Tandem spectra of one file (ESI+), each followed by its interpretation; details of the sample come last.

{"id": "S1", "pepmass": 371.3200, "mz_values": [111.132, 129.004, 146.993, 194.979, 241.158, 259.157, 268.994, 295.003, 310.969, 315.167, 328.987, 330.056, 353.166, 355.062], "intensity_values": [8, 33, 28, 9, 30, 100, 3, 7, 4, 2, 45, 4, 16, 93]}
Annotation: Tentative composition C22H43O4+. A better scan would help confirm this. Much of the strong signal is not assigned to this ion. Observed at 45.3 min.

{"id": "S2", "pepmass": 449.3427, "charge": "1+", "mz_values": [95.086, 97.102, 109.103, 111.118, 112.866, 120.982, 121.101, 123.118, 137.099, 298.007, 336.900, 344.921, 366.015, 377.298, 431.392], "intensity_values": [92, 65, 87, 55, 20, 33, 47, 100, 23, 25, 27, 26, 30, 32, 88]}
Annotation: By mass alone: 137.099 C9H13O+, 111.118 C8H15+, 109.103 C8H13+, 97.102 C7H13+. Observed at 45.6 min.

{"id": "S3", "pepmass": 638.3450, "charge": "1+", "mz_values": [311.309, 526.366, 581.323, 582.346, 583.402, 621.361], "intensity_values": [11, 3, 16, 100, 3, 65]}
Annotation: Tentative composition C33H54NO7P2+. Another ion of the same compound would help confirm this. Observed at 45.7 min.

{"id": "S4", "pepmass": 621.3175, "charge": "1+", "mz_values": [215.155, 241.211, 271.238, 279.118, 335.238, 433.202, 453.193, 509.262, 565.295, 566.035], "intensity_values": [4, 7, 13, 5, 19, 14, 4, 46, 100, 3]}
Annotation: Likely formula C33H50O7P2 ([M+H]+, ion C33H51O7P2+). Class: Benzene and substituted derivatives. A better scan would help confirm this. Observed at 45.7 min.
Ranked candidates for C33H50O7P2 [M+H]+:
- CC(C)(C)c1ccc(OP2OCC3(CO2)COP(=O)(Oc2ccc(C(C)(C)C)cc2C(C)(C)C)OC3)c(C(C)(C)C)c1, p=0.29
- CC(C)(C)c1ccc(OP2(=O)OCC3(CO2)COP(=O)(c2ccc(C(C)(C)C)cc2C(C)(C)C)OC3)c(C(C)(C)C)c1 (in silico), p=0.03
- none of these, p=0.68

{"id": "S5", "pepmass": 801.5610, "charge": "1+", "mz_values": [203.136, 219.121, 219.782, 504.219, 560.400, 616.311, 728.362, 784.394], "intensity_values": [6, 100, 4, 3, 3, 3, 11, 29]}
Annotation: Likely formula C48H69N3O6 ([M+NH4]+, ion C48H73N4O6+). Another ion of the same compound would help confirm this. Observed at 45.7 min.

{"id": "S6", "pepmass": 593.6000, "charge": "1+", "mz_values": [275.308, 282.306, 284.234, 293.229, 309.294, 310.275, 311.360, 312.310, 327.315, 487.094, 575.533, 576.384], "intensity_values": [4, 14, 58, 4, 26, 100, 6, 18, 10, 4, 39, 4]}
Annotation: Tentatively CCCCCCCCCCCCCCCCCC(=O)NCCNC(=O)CCCCCCCCCCCCCCCCC or a related isomer (C38H76N2O2, [M+H]+). Class: Fatty Acyls. A better scan would help confirm this. Observed at 44.1 min.
Ranked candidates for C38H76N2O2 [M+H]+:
- CCCCCCCCCCCCCCCCCC(=O)NCCNC(=O)CCCCCCCCCCCCCCCCC, p=0.56
- none of these, p=0.44

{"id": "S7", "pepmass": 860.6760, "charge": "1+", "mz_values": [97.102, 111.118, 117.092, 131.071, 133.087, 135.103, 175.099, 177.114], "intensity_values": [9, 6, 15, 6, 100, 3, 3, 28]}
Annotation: Tentatively CCCCCCCCCCCCCCCCCCOCCOCCOCCOCCOCCOCCOCCOCCOCCOCCOCCOCCOCCO or a related isomer (C44H90O14, [M+NH4]+). Observed at 45.4 min.
Ranked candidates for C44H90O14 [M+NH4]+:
- CCCCCCCCCCCCCCCCCCOCCOCCOCCOCCOCCOCCOCCOCCOCCOCCOCCOCCOCCO, p=0.33
- none of these, p=0.67

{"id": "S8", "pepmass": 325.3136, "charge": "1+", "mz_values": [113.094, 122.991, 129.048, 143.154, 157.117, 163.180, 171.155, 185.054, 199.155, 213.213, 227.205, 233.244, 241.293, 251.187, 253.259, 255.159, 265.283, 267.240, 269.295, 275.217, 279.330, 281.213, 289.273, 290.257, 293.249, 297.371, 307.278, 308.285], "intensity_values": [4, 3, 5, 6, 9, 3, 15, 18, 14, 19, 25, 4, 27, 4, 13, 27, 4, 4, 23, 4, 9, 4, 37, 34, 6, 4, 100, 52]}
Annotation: Tentative composition C21H41O2+. A better scan would help confirm this. Much of the strong signal is not assigned to this ion. Observed at 45.9 min.

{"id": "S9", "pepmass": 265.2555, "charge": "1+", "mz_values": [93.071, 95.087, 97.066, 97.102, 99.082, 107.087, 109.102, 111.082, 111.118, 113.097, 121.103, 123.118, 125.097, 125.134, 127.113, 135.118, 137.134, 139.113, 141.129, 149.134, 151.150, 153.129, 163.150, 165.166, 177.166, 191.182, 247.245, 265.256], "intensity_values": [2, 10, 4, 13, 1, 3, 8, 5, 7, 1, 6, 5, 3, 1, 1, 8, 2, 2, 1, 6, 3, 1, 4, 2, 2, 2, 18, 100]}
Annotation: Mass differences fit H2O to 247.245. Fragments: 247.245 C18H31+, 135.118 C10H15+, 111.118 C8H15+, 109.102 C8H13+, 97.102 C7H13+, 95.087 C7H11+. Composition C18H33O+; not identified further. Observed at 44.2 min.

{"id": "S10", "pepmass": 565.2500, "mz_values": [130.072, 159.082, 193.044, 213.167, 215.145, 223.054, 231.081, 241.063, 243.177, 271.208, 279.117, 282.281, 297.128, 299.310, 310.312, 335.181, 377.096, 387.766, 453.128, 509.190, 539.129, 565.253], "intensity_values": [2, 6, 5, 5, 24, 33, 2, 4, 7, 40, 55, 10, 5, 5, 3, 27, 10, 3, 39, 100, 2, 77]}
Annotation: Mass differences fit C4H8 to 509.190. Tentative composition C29H43O7P2+. Observed at 43.8 min.

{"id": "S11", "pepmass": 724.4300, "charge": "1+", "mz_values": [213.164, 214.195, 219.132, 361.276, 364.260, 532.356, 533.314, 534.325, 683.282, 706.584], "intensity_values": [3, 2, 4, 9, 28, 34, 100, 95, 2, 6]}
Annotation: Tentative composition C42H57N3NaO6+. What was isolated is the M+2 isotope of that ion. Observed at 44.2 min.

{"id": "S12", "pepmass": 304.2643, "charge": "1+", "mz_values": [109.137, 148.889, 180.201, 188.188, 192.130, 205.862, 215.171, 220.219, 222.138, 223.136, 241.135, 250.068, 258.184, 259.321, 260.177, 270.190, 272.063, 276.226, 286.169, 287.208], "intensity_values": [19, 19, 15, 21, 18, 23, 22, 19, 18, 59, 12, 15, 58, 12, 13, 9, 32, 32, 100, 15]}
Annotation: Composition C18H35NNaO+; not identified further. Another ion of the same compound would help confirm this. Much of the strong signal is not assigned to this ion. Observed at 45.9 min.

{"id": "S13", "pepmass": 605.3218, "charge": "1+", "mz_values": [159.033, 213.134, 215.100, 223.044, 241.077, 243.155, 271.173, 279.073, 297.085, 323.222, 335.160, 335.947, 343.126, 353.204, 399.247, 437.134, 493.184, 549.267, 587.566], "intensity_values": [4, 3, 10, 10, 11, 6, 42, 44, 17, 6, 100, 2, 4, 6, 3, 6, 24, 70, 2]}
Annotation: Likely Bis (2,4-di-tert-butylphenyl) pentaerythritol diphosphite, CC(C)(C)c1ccc(OP2OCC3(CO2)COP(Oc2ccc(C(C)(C)C)cc2C(C)(C)C)OC3)c(C(C)(C)C)c1 (C33H50O6P2, [M+H]+). Class: Benzene and substituted derivatives. A better scan would help confirm this. Observed at 44.5 min.
Ranked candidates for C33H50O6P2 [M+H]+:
- Bis (2,4-di-tert-butylphenyl) pentaerythritol diphosphite, CC(C)(C)c1ccc(OP2OCC3(CO2)COP(Oc2ccc(C(C)(C)C)cc2C(C)(C)C)OC3)c(C(C)(C)C)c1, p=0.73
- none of these, p=0.27

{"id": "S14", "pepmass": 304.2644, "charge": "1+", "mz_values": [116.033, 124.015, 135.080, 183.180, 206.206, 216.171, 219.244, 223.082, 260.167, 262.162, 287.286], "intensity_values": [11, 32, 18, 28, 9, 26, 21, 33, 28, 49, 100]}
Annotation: Composition C18H35NNaO+; not identified further. Another ion of the same compound would help confirm this. Much of the strong signal is not assigned to this ion. Observed at 44.5 min.

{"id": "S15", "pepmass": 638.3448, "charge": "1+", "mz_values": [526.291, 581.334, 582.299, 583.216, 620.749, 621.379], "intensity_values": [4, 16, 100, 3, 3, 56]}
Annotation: Tentative composition C33H54NO7P2+. Another ion of the same compound would help confirm this. Much of the strong signal is not assigned to this ion. Observed at 43.6 min.

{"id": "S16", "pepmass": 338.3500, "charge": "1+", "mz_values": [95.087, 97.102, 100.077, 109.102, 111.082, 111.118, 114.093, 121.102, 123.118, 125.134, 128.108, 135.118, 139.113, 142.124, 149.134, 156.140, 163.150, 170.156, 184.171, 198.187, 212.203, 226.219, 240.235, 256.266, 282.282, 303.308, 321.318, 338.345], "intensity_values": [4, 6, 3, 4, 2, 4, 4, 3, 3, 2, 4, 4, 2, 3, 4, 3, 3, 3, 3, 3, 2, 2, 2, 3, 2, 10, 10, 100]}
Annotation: By mass alone: 125.134 C9H17+, 111.118 C8H15+, 97.102 C7H13+. Observed at 45.4 min.

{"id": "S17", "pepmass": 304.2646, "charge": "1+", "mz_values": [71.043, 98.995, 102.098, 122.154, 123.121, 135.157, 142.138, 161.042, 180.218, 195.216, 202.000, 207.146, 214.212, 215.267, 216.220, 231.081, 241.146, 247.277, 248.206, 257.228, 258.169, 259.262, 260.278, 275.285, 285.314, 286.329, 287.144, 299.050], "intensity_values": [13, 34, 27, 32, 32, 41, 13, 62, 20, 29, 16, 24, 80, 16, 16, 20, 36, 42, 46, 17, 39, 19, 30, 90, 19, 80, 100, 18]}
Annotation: Composition C18H35NNaO+; not identified further. Another ion of the same compound would help confirm this. Observed at 43.5 min.

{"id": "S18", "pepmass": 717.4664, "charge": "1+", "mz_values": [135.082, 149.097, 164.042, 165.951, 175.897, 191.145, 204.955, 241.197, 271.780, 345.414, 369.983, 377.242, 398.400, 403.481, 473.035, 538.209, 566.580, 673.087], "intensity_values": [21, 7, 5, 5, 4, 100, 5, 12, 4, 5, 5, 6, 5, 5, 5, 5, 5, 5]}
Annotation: Tentative composition C42H61N4O6+. Another ion of the same compound would help confirm this. Observed at 45.3 min.

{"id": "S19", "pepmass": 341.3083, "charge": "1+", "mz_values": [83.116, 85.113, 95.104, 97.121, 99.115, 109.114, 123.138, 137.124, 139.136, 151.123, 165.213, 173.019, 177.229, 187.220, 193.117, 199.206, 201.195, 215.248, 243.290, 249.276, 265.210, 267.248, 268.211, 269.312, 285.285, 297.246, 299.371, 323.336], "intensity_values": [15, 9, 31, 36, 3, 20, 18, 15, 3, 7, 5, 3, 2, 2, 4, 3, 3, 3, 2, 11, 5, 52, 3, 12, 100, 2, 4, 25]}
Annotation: Composition C21H41O3+; not identified further. A better scan would help confirm this. Much of the strong signal is not assigned to this ion. Observed at 44.3 min.

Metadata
Species: Mus musculus
MS platform: LTQ Orbitrap Velos
Preparation in this study: Lipid extraction from about 2x10^5 dendritic cells; LC-MS in positive ion mode on an LTQ Orbitrap Velos.
Treatment: untreated
Method: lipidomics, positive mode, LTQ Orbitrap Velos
Time: 0 h
Material: dendritic cells
Dataset: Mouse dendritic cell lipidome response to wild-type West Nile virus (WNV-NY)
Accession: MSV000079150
